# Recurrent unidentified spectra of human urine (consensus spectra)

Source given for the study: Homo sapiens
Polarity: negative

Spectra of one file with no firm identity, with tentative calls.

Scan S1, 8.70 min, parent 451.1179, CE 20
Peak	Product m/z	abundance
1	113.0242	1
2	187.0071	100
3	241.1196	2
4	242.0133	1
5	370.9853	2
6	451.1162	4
Formula candidates: C20H23N2O8S- (90% of fragment height).

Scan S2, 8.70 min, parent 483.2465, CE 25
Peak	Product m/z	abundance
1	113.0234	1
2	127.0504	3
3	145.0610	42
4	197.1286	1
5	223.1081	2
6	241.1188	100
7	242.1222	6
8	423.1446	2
Ion formula probably C22H35N4O8-. (p = 0.88).
Peaks: 145.0610: C5H9N2O3-; 241.1188: C11H17N2O4-

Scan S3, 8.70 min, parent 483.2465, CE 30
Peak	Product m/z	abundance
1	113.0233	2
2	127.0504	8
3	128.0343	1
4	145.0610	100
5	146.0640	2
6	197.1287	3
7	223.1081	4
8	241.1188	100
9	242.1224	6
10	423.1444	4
Ion formula probably C22H35N4O8-. (p = 0.88).
Peaks: 127.0504: C5H7N2O2-; 145.0610: C5H9N2O3-; 241.1188: C11H17N2O4-

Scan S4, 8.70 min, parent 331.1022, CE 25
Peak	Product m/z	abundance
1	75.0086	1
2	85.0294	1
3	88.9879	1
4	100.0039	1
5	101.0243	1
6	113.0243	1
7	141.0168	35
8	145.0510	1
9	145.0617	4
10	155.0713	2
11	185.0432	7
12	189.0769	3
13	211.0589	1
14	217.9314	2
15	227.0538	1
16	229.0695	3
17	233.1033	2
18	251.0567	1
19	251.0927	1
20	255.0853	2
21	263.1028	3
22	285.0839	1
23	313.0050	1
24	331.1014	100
Losses from the precursor: C6H10O4 to 185.0432.

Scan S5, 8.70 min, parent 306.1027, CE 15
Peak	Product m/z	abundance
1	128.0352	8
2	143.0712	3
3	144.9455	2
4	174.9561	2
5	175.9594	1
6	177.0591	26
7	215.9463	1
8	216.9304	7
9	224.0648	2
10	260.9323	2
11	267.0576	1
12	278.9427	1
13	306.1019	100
Losses from the precursor: C5H7NO3 to 177.0591. Low-mass fragments fit 128.0352 C5H6NO3-. Formula candidates: C12H20NO6S- (49% of fragment height).

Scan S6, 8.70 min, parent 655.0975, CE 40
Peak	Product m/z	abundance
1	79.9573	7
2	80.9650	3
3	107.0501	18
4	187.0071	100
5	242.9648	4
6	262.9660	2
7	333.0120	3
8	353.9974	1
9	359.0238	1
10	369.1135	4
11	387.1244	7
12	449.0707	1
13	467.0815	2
Formula candidates: C27H27O17S- (100% of fragment height).

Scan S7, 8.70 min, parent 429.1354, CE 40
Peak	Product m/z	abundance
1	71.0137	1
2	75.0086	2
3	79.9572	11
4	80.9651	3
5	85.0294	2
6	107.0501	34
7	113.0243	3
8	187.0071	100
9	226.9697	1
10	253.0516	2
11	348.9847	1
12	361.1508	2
Formula candidates: C18H25N2O8S- (89% of fragment height); C23H25O6S- (89% of fragment height).

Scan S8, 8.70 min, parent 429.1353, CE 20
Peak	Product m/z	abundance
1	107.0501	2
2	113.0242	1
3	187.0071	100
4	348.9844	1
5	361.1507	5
Formula candidates: C23H25O6S- (93% of fragment height).

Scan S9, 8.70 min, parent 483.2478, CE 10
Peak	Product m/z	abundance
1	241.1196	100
Ion formula probably C22H35N4O8-. This scan alone may not settle the call. (p = 0.86).
Peaks: 241.1196: C11H17N2O4-

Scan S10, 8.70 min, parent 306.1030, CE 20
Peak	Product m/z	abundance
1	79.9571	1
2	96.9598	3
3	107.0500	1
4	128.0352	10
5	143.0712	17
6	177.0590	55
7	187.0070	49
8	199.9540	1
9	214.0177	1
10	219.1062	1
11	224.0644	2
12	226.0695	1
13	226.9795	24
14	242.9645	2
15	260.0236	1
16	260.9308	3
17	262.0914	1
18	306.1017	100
Losses from the precursor: C5H7NO3 to 177.0590. Low-mass fragments fit 128.0352 C5H6NO3-.

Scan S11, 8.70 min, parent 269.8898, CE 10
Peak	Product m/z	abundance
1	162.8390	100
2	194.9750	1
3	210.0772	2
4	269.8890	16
Likely inorganic or metal-containing ion. This scan alone may not settle the call. (p = 0.78)

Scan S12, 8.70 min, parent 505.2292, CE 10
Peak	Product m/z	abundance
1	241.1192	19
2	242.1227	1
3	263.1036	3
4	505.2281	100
Ion formula probably C22H34N4NaO8-. Another ion of the same compound would help confirm this. (p = 0.86)

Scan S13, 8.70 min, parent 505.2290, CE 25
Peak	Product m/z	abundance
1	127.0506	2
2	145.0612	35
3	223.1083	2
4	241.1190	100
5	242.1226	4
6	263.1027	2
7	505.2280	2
Ion formula probably C22H34N4NaO8-. Another ion of the same compound would help confirm this. (p = 0.86).
Peaks: 145.0612: C5H9N2O3-; 241.1190: C11H17N2O4-; 505.2280: C22H34N4NaO8- (precursor)

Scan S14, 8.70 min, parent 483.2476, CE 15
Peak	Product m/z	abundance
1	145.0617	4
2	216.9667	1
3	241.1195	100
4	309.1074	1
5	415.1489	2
Ion formula probably C22H35N4O8-. This scan alone may not settle the call. (p = 0.86).
Peaks: 145.0617: C5H9N2O3-; 241.1195: C11H17N2O4-

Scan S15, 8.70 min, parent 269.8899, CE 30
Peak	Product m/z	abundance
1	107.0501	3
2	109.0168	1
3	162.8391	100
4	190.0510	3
Likely inorganic or metal-containing ion. This scan alone may not settle the call. (p = 0.77)

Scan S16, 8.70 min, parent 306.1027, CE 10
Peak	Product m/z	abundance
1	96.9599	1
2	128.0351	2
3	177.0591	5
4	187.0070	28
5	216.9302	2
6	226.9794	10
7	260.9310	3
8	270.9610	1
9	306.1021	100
Losses from the precursor: C5H7NO3 to 177.0591. Low-mass fragments fit 128.0351 C5H6NO3-.

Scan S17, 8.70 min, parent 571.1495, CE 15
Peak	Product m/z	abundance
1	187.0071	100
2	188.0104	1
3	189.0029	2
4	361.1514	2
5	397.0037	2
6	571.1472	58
Formula candidates: C25H31O13S- (100% of fragment height). Top candidate: [M-H]- of C25H32O13S.

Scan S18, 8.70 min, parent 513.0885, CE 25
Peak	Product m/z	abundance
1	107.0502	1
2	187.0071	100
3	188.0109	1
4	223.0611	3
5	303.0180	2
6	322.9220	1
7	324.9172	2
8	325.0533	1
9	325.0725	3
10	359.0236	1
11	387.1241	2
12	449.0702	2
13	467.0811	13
Losses from the precursor: CH2O2 to 467.0811. Formula candidates: C26H17N4O6S- (92% of fragment height); C25H21O10S- (92% of fragment height).

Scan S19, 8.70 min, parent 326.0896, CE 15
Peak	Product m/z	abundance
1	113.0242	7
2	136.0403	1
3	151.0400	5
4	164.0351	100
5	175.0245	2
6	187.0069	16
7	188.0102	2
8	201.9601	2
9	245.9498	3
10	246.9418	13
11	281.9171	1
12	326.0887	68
Losses from the precursor: C6H10O5 to 164.0351. Low-mass fragments fit 113.0242 C5H5O3-.
